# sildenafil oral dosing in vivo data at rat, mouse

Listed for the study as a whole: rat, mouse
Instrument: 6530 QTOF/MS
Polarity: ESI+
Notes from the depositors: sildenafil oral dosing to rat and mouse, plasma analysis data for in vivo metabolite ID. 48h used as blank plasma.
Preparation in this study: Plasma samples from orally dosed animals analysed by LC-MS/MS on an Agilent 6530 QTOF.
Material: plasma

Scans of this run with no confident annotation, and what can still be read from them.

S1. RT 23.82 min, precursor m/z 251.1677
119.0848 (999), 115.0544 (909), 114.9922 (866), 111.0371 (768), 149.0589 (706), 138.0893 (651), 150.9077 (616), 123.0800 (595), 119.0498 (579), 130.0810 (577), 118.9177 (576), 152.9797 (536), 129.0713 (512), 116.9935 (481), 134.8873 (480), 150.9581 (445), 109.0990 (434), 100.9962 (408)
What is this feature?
No formula scored well. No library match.

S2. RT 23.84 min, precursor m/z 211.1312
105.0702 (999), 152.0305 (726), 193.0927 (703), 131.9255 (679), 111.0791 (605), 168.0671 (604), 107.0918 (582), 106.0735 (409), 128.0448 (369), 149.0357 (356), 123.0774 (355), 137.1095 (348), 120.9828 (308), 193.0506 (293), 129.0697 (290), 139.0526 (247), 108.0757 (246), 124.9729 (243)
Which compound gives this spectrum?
By mass alone: 105.0702 C8H9+. No formula scored well. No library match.

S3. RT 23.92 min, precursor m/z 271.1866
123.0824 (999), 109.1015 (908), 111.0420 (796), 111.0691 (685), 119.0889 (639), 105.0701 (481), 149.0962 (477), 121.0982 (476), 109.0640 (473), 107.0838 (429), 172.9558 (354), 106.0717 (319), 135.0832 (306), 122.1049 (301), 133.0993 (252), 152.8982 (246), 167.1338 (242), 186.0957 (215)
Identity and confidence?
No formula scored well. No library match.

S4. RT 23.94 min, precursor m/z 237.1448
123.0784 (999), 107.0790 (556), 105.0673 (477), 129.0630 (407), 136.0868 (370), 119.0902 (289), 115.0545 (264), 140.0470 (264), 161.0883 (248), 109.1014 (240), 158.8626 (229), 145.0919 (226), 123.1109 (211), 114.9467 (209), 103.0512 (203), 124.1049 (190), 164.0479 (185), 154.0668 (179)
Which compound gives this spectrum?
By mass alone: 136.0868 C7H10N3+, 109.1014 C8H13+. No formula scored well. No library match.

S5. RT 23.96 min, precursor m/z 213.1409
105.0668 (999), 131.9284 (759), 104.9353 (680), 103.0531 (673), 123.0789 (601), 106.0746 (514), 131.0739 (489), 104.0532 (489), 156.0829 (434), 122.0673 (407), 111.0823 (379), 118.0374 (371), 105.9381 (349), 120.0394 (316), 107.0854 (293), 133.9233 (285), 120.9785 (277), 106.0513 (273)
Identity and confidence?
By mass alone: 107.0854 C8H11+. No formula scored well. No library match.

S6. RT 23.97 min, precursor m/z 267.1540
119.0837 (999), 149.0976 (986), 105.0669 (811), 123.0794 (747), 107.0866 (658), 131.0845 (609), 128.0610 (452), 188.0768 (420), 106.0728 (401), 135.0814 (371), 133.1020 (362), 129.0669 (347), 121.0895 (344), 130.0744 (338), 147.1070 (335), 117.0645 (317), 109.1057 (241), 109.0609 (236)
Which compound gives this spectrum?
By mass alone: 135.0814 C9H11O+, 133.1020 C10H13+. No formula scored well. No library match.

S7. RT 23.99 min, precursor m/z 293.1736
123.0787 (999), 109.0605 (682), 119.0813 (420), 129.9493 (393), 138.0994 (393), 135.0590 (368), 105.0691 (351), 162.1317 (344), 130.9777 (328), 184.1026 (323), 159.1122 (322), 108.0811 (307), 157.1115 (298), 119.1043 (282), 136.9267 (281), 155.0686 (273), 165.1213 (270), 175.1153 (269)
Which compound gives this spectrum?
By mass alone: 119.0813 C4H11N2O2+, 108.0811 C7H10N+, 105.0691 C8H9+. No formula scored well. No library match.

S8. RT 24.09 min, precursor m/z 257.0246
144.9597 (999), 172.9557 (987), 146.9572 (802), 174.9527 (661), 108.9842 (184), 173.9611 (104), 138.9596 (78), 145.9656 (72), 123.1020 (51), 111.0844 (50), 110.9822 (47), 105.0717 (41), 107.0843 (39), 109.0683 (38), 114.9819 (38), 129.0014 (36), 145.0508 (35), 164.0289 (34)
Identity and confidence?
Likely inorganic or metal-containing ion.

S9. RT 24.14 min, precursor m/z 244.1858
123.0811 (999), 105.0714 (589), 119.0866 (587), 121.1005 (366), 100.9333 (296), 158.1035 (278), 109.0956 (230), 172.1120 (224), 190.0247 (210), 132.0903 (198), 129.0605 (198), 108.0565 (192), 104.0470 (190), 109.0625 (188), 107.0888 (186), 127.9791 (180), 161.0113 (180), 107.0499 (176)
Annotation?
No formula scored well. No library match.

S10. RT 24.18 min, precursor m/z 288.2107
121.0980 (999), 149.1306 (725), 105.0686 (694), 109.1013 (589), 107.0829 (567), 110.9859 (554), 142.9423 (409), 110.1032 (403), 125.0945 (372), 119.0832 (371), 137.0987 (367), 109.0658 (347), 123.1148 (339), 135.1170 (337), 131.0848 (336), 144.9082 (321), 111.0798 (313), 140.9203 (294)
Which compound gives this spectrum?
By mass alone: 109.1013 C8H13+. No formula scored well. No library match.

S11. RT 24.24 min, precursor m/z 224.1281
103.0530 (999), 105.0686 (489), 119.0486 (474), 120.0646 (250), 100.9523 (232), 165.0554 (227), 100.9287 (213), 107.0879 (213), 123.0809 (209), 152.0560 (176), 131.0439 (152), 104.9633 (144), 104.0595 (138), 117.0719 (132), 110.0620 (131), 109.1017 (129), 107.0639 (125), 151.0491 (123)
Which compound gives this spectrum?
Ion formula C12H18NO3+; adduct and structure open.

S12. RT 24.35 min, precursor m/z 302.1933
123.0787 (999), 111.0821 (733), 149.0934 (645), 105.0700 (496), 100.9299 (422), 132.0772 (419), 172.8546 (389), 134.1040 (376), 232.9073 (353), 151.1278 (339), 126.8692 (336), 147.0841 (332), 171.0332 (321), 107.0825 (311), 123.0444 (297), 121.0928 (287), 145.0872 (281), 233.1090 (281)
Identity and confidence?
By mass alone: 105.0700 C8H9+. No formula scored well. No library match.

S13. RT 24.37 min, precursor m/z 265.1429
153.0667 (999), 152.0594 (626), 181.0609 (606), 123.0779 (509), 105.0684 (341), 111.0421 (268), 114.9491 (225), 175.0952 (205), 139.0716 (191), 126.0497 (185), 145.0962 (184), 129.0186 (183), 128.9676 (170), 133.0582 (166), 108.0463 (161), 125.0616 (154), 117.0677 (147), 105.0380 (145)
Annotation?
Ion formula probably C15H21O4+. Much of the strong signal is not assigned to this ion.

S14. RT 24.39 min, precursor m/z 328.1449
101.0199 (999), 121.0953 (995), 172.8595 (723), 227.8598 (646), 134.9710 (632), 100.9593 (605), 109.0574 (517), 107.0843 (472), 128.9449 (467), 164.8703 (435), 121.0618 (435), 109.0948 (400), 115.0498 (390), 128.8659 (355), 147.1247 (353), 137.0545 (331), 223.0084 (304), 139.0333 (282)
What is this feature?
By mass alone: 147.1247 C5H15N4O+, 115.0498 C4H7N2O2+. No formula scored well. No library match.

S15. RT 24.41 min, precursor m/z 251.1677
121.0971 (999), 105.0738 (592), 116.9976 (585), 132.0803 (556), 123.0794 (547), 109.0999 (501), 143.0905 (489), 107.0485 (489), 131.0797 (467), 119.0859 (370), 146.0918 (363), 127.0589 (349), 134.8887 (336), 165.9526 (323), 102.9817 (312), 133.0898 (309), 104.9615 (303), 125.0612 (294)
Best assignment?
No formula scored well. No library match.

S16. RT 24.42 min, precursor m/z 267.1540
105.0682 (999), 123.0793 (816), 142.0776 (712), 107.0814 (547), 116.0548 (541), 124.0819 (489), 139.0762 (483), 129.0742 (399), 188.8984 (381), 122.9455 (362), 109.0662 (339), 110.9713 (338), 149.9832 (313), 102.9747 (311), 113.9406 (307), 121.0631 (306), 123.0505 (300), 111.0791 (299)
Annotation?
By mass alone: 107.0814 C3H11N2O2+. No formula scored well. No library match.

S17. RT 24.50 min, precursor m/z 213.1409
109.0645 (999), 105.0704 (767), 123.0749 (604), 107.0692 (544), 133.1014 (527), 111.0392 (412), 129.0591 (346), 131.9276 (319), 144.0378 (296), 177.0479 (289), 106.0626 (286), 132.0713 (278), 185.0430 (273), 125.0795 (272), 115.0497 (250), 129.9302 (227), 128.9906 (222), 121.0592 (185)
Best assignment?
By mass alone: 105.0704 C8H9+. No formula scored well. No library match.

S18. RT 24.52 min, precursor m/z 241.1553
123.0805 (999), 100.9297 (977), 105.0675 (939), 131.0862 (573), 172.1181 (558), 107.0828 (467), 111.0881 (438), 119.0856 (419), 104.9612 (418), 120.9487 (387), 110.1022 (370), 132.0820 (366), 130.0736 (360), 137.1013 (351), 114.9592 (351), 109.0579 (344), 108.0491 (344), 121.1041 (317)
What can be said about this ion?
Ion formula probably C12H21N2O3+. A better scan would help confirm this. Much of the strong signal is not assigned to this ion.

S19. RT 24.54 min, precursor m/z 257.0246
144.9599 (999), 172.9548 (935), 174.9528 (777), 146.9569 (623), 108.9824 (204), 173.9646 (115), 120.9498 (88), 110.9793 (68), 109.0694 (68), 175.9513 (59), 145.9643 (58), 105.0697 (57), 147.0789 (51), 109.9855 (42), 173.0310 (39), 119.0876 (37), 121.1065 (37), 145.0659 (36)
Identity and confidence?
Likely inorganic or metal-containing ion.

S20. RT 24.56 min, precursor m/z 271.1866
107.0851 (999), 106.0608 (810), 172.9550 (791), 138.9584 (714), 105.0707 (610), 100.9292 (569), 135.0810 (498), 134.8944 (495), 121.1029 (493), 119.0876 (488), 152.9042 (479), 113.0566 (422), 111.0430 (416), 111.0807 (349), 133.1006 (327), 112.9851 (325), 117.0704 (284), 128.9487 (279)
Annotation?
No formula scored well. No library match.

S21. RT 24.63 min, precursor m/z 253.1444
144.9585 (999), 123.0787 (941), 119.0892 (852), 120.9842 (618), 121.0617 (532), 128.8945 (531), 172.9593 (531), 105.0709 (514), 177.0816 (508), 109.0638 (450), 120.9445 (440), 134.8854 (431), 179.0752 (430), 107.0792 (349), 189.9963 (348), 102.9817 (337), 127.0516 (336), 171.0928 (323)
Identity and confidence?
Ion formula probably C14H21O4+. This spectrum alone may not be enough to confirm it. Much of the strong signal is not assigned to this ion.

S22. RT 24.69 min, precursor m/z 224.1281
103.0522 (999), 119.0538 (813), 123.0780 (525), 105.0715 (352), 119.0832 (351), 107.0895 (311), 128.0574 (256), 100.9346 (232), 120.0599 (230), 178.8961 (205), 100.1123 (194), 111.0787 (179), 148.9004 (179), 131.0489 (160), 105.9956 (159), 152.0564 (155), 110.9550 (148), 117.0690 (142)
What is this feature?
Ion formula probably C12H18NO3+. Much of the strong signal is not assigned to this ion.

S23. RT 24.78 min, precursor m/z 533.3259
337.2487 (999, C19H33N2O3+ (C7H16O4S lost)), 126.0213 (814), 209.1287 (741, C11H17N2O2+), 462.2682 (633, C26H40NO4S+ (H9NO3 lost)), 319.2396 (445, C19H31N2O2+), 159.1165 (367, C12H15+), 227.1465 (350, C13H23OS+), 157.0974 (213, C7H13N2O2+), 295.2345 (190), 208.0612 (156, C10H10NO4+), 338.2562 (152, C19H34N2O3+•), 161.1300 (149), 213.1613 (149), 228.1849 (147), 143.0874 (146), 160.1145 (146), 243.1794 (141), 203.1381 (137, C9H19N2O3+)
What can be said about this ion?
[M+NH4]+ of C26H45NO7S; probably Taurocholic acid, CC(CCC(=O)NCCS(=O)(=O)O)C1CCC2C3C(O)CC4CC(O)CCC4(C)C3CC(O)C12C or a near isomer. Class: Steroids and steroid derivatives.
Candidates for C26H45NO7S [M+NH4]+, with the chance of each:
- 0.07 CC(CCC(=O)NCCS(=O)(=O)O)C1CCC2C3(O)CCC4CC(O)CCC4(C)C3CC(O)C12C
- 0.06 taurohyocholic acid, CC(CCC(=O)NCCS(=O)(=O)O)C1CCC2C3C(O)C(O)C4CC(O)CCC4(C)C3CCC12C
- 0.06 Taurocholic acid, CC(CCC(=O)NCCS(=O)(=O)O)C1CCC2C3C(O)CC4CC(O)CCC4(C)C3CC(O)C12C
- 0.04 CC(CCC(=O)NCCS(=O)(=O)O)C1CCC2(O)C3C(O)CC4CC(O)CCC4(C)C3CCC12C
- 0.03 CC(CCC(=O)NCCS(=O)(=O)O)C1CCC2C3CC(O)C4CC(O)CCC4(C)C3CC(O)C12C
- 0.74 none of these

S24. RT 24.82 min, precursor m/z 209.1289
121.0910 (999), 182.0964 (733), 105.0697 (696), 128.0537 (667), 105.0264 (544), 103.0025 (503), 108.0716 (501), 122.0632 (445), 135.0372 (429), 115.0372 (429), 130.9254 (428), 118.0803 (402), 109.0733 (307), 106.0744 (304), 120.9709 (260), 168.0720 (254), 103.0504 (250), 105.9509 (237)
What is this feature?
The ion at 105.0697 would be the monomer if this is a proton-bound dimer. By mass alone: 105.0697 C8H9+, 103.0504 C3H7N2O2+. No formula scored well. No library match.

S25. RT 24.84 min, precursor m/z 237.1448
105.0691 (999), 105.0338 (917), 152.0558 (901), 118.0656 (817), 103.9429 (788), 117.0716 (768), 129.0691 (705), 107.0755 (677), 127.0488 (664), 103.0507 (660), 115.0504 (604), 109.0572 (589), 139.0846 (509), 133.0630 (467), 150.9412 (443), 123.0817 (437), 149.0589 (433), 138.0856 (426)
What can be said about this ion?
No formula scored well. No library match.
